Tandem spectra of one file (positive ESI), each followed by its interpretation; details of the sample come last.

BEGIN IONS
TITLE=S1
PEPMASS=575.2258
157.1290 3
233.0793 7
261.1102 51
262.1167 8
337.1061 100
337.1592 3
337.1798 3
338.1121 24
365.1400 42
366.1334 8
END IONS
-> Likely formula C31H36O9 ([M+Na]+, ion C31H36NaO9+). Estimated probability 0.77. Retention 262 s.

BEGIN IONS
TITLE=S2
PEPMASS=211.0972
105.0327 27 C7H5O+ benzoyl
123.0397 3
135.0856 3
141.0793 4
149.0255 13
149.0601 100 C9H9O2+ loss of C2H6O2
150.0653 22
175.1150 4
183.1153 4
193.0992 3
END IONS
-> Likely 2-(2-Hydroxyethoxy)ethyl benzoate, O=C(OCCOCCO)c1ccccc1 (C11H14O4, [M+H]+). A better scan would help confirm this. Estimated probability 0.77. Retention 262 s.
Possible structures for C11H14O4 [M+H]+ (probability): 2-(2-Hydroxyethoxy)ethyl benzoate, O=C(OCCOCCO)c1ccccc1 0.77; something else 0.23

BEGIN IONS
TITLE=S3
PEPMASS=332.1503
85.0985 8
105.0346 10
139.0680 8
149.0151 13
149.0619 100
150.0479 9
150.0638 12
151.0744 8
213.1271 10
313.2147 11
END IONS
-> Best ion formula, uncertain: C18H22NO5+. A better scan would help confirm this. Much of the strong signal is not assigned to this ion. Retention 263 s.

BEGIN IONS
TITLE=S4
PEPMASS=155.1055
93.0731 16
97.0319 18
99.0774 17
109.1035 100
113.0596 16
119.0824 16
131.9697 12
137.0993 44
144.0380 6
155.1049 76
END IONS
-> Composition C9H15O2+; not identified further. A better scan would help confirm this. Retention 263 s.

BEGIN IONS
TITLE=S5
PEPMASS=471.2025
172.9792 7
173.1011 9
184.1429 8
233.0809 36
261.1093 100 C13H18NaO4+
262.1112 14
267.1639 7
292.2314 8
410.0163 7
469.1131 9
END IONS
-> Best ion formula, uncertain: C24H32NaO8+. A better scan would help confirm this. Estimated probability 0.64. Retention 266 s.

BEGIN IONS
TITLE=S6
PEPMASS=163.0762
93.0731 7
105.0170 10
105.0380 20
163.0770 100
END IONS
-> Composition C10H11O2+; not identified further. A better scan would help confirm this. Retention 271 s.

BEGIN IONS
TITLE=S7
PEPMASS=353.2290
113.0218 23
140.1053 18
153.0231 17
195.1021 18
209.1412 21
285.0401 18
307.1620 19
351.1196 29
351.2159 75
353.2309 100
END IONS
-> Best ion formula, uncertain: C20H33O5+. A better scan would help confirm this. Much of the strong signal is not assigned to this ion. Retention 272 s.

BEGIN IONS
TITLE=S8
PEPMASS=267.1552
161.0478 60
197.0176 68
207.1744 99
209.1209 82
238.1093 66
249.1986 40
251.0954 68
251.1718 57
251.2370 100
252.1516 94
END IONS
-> Best ion formula, uncertain: C15H23O4+. A better scan would help confirm this. Retention 273 s.

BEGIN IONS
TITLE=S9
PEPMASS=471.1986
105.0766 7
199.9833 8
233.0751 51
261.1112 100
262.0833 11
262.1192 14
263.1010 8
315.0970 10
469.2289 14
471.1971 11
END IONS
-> Likely formula C24H32O8 ([M+Na]+, ion C24H32NaO8+). A better scan would help confirm this. Estimated probability 0.77. Retention 273 s.

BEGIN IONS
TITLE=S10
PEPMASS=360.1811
105.0327 11 C7H5O+
111.1215 9
163.0461 17
163.0760 100 C10H11O2+ loss of C10H15NO3
164.0741 16
172.1015 7
193.0699 8
339.2171 7
343.2528 7
358.2696 11
END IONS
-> Best ion formula, uncertain: C20H26NO5+. A better scan would help confirm this. Estimated probability 0.83. Retention 273 s.

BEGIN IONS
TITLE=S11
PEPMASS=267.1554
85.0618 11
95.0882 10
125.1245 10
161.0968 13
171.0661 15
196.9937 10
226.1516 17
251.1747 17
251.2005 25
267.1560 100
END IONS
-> Best ion formula, uncertain: C15H23O4+. A better scan would help confirm this. Retention 274 s.

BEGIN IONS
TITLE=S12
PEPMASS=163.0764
105.0322 75 C7H5O+ loss of C3H6O
106.0380 9
137.0423 8
163.0762 100 C10H11O2+ (precursor)
END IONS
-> Best ion formula, uncertain: C10H11O2+. A better scan would help confirm this. Estimated probability 0.84. Retention 278 s.
Possible structures for C10H10O2 [M+H]+ (probability): Benzoylacetone, CC(=O)CC(=O)c1ccccc1 0.36; Allyl benzoate, C=CCOC(=O)c1ccccc1 0.10; something else 0.54

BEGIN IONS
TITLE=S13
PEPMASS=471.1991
121.0657 7 C8H9O+
163.0764 7 C10H11O2+
233.0728 30
234.0817 8
245.1359 12
261.1113 100
262.1192 14
453.3084 8
469.1535 15
469.2467 9
END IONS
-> Likely formula C24H32O8 ([M+Na]+, ion C24H32NaO8+). A better scan would help confirm this. Estimated probability 0.77. Retention 282 s.

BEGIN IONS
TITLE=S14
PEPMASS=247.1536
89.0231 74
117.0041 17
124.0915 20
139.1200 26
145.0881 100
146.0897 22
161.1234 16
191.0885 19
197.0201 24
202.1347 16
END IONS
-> Composition C12H23O5+; not identified further. A better scan would help confirm this. Much of the strong signal is not assigned to this ion. Retention 287 s.

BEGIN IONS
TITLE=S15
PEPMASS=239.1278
95.0849 9 C7H11+ loss of C6H8O4
105.0350 22 C7H5O+ loss of C6H14O3
106.0349 6
117.0886 9
127.0508 6
163.0756 100 C10H11O2+ loss of C3H8O2
164.0781 10
165.0283 5
209.0081 6
223.1672 8
END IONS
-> Likely formula C13H18O4 ([M+H]+, ion C13H19O4+). A better scan would help confirm this. Estimated probability 0.92. Retention 287 s.
Possible structures for C13H18O4 [M+H]+ (probability): 1-(2-hydroxypropoxy)propan-2-yl benzoate, CC(O)COCC(C)OC(=O)c1ccccc1 0.17; 1-(1-hydroxypropan-2-yloxy)propan-2-yl benzoate, CC(CO)OCC(C)OC(=O)c1ccccc1 0.08; 2-(2-hydroxypropoxy)propyl benzoate, CC(O)COC(C)COC(=O)c1ccccc1 0.08; 3-(3-hydroxypropoxy)propyl benzoate, O=C(OCCCOCCCO)c1ccccc1 0.05; 2-(1-hydroxypropan-2-yloxy)propyl benzoate, CC(CO)OC(C)COC(=O)c1ccccc1 0.04; something else 0.58

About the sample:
Organism: Homo sapiens
MS platform: maXis
This injection: treatment: decomposition of donor body outdoors; material: skin swab; extract: 80% methanol; clinical group: deceased; method: reverse phase C18, positive ESI, maXis II
Study: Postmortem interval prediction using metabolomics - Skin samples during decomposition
